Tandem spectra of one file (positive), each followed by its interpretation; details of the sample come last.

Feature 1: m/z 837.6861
m/z 654.6196 (1.00); 778.6130 (0.47) C44H86NNaO6P+ (loss of C3H9N); 146.9826 (0.14) C2H5NaO4P+; 837.6861 (0.04) precursor; 655.6232 (0.03)
Call: Probably SM 42:1;O2, C47H95N2O6P, as [M+Na]+. (p = 0.83). Retention 24.4 min.

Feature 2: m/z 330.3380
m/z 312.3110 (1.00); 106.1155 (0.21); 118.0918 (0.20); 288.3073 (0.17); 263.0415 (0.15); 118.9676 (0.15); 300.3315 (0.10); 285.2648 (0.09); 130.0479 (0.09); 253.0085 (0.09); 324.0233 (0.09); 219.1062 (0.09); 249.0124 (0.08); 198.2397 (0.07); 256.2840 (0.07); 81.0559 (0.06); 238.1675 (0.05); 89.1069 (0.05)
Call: Best ion formula, uncertain: C20H44NO2+. Much of the strong signal is not assigned to this ion. Retention 24.1 min.

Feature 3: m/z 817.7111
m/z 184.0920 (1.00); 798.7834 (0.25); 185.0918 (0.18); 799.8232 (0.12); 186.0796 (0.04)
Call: Best ion formula, uncertain: C47H96N2O6P+. What was isolated is the M+2 isotope of that ion. Retention 24.4 min.

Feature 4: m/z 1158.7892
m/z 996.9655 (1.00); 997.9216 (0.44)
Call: Best ion formula, uncertain: C60H113NNaO18+. This ion alone may not settle the call. Retention 23.9 min.

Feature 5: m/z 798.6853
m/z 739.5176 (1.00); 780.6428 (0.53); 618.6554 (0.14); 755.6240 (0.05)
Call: Best ion formula, uncertain: C47H92NO8+. A better scan would help confirm this. Retention 24.2 min.

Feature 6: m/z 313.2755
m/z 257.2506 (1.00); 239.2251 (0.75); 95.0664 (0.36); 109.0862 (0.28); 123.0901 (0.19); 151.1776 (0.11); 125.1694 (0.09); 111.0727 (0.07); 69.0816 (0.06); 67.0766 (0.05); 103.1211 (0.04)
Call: The ion is C19H37O3+. A better scan would help confirm this. Much of the strong signal is not assigned to this ion. Retention 24.4 min.

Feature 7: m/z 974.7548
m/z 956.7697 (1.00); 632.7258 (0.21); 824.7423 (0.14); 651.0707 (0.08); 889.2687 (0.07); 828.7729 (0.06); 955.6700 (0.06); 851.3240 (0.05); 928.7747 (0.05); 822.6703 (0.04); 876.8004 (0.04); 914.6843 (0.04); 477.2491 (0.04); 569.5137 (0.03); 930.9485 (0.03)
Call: Best ion formula, uncertain: C54H104NO13+. A better scan would help confirm this. Much of the strong signal is not assigned to this ion. Retention 24.1 min.

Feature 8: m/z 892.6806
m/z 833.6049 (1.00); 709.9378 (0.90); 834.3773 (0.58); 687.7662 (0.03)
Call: The ion is C50H96NNaO8P+. A better scan would help confirm this. Much of the strong signal is not assigned to this ion. Retention 24.3 min.

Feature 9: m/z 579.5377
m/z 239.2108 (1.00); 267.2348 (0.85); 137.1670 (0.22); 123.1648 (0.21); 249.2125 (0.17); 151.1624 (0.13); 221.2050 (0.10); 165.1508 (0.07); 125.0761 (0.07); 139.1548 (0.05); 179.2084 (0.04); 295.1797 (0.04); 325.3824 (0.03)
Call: The ion is C37H71O4+. A better scan would help confirm this. Much of the strong signal is not assigned to this ion. Retention 24.4 min.

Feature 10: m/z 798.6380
m/z 739.5654 (1.00) C41H81NaO7P+ (loss of C3H9N); 146.9827 (0.68) C2H5NaO4P+; 593.5901 (0.61) C39H77O3+; 615.5723 (0.20); 184.0741 (0.04)
Call: Probably PC O-36:0, C44H90NO7P, as [M+Na]+. (p = 0.76). Retention 24.1 min.

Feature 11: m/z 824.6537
m/z 765.5807 (1.00) C43H83NaO7P+ (loss of C3H9N); 146.9825 (0.56) C2H5NaO4P+; 619.6054 (0.44) C41H79O3+; 641.5897 (0.26); 824.6628 (0.17) precursor; 640.6030 (0.09) C41H79NNaO2+; 184.0742 (0.07); 764.5934 (0.05)
Call: Best ion formula, uncertain: C46H92NNaO7P+. Class: Glycerophospholipids. (p = 0.64). Retention 24.2 min.

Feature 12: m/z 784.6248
m/z 446.3904 (1.00); 395.4249 (0.45); 766.6844 (0.33); 418.3499 (0.28) C30H44N+; 339.3527 (0.19); 474.4352 (0.13); 740.6440 (0.12); 367.3385 (0.08) C27H43+; 724.6061 (0.05) C43H83NO5P+ (loss of C2H4O2); 364.3281 (0.05); 643.7040 (0.04); 392.3080 (0.04); 421.4221 (0.03); 725.6514 (0.03)
Call: Tentatively the lipid PE 40:1 (C45H88NO8P, [M+H-H2O]+). (p = 0.51). Retention 24.1 min.

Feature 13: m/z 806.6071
m/z 763.5648 (1.00) C43H81NaO7P+ (loss of C2H5N); 164.0092 (0.97) C2H8NNaO4P+; 120.9667 (0.64); 665.5878 (0.38); 806.5967 (0.36); 307.3011 (0.34) C21H39O+; 495.2873 (0.31) C25H45NaO6P+; 643.6055 (0.27); 145.9985 (0.14) C2H6NNaO3P+; 95.0860 (0.13) C7H11+; 184.0743 (0.12); 135.1174 (0.10) C10H15+; 262.2545 (0.09) C18H32N+; 109.1017 (0.09) C8H13+; 121.1017 (0.09) C9H13+; 167.9805 (0.08); 445.2724 (0.07); 97.0653 (0.07) C6H9O+; 97.1016 (0.07) C7H13+; 683.5971 (0.07) C43H80NaO4+; 414.2762 (0.06) C20H42NNaO4P+; 176.9933 (0.05) C3H7NaO5P+
Call: Best ion formula, uncertain: C45H86NNaO7P+. Class: Glycerophospholipids. (p = 0.65). Retention 24.3 min.

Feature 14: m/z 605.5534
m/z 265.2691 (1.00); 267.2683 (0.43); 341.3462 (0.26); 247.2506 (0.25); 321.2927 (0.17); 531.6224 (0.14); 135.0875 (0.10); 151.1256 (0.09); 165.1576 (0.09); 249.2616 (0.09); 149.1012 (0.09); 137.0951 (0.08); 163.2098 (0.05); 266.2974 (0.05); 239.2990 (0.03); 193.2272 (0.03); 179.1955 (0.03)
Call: Best ion formula, uncertain: C39H73O4+. A better scan would help confirm this. Much of the strong signal is not assigned to this ion. Retention 24.4 min.

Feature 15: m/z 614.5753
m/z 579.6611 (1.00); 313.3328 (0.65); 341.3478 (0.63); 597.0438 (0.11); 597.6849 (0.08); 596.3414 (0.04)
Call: Best ion formula, uncertain: C37H76NO5+. A better scan would help confirm this. Retention 24.4 min.

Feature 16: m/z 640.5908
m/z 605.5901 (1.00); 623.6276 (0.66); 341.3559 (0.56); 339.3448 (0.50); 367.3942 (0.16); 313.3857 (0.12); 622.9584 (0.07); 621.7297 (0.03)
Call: Best ion formula, uncertain: C39H78NO5+. Much of the strong signal is not assigned to this ion. Retention 24.4 min.

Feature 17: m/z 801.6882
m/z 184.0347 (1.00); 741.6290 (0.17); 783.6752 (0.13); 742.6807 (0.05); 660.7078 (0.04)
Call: Best ion formula, uncertain: C46H94N2O6P+. Much of the strong signal is not assigned to this ion. Retention 24.0 min.

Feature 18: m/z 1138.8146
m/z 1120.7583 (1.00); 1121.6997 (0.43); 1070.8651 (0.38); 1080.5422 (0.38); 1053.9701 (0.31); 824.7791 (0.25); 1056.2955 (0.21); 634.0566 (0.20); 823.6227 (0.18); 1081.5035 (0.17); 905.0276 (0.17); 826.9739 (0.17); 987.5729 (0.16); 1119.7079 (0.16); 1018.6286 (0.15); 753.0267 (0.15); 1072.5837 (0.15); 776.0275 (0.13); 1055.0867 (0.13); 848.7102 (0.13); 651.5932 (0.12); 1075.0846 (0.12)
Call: Best ion formula, uncertain: C60H114NO18+. What was isolated is the M+2 isotope of that ion. Retention 23.9 min.

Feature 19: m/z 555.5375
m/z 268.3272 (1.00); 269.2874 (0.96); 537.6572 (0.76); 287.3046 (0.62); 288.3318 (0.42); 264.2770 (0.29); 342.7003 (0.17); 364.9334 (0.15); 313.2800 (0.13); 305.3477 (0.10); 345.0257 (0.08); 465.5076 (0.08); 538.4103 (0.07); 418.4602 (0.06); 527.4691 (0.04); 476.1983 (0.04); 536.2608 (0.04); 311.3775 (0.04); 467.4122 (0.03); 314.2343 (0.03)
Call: Best ion formula, uncertain: C35H71O4+. This ion alone may not settle the call. Much of the strong signal is not assigned to this ion. Retention 24.4 min.

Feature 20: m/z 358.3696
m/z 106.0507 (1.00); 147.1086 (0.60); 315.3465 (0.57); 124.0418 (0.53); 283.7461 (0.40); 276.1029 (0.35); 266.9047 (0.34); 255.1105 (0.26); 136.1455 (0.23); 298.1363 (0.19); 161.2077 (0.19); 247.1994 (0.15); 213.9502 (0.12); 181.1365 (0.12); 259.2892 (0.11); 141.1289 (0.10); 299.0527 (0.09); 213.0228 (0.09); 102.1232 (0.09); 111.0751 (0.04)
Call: Best ion formula, uncertain: C22H48NO2+. Much of the strong signal is not assigned to this ion. Retention 24.0 min.

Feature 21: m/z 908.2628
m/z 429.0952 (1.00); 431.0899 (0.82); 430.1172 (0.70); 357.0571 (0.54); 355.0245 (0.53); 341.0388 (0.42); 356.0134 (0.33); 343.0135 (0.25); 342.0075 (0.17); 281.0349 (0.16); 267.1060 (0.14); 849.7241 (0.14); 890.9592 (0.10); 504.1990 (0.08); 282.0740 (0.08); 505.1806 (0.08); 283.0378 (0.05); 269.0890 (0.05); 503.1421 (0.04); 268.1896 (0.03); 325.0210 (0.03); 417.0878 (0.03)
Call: Likely siloxane background ion. A better scan would help confirm this. (p = 0.93). Retention 24.3 min.

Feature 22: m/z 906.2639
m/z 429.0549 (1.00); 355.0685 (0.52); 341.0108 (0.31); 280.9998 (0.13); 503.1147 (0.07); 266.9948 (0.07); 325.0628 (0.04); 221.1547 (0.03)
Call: Likely siloxane background ion. A better scan would help confirm this. (p = 0.93). Retention 24.3 min.

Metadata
Sample origin: Homo sapiens
Instrument: LTQ Orbitrap Velos
Study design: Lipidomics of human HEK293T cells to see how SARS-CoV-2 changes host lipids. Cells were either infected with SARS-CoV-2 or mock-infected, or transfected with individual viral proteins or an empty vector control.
Run details: time: 48 h; material: cells; treatment: viral protein NSP5 plasmid; strain: HEK293T
Data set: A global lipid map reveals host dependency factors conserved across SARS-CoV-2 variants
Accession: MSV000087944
